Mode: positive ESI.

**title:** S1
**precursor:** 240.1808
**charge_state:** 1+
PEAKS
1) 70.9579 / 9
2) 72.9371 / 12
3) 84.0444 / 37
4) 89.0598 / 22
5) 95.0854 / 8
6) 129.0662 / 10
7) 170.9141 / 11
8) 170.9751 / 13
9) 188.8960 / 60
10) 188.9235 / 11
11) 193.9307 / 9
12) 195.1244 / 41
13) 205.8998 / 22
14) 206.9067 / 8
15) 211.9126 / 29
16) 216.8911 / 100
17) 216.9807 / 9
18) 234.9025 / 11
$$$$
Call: Tentative composition C10H26NO5+. The call may need more than this one scan. Some main peaks are unassigned, so the spectrum may be mixed. Eluted at 403 s.

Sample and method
Source: Mus musculus
Acquired on: Q Exactive
This injection: time: 89 days post infection; treatment: Trypanosoma cruzi infection; method: reverse phase C8, positive ESI, Q Exactive Plus, ddMS2; material: cecum tissue; health: Chagas disease
Study: Mice GIMap Large-Intestine Positive
Accession: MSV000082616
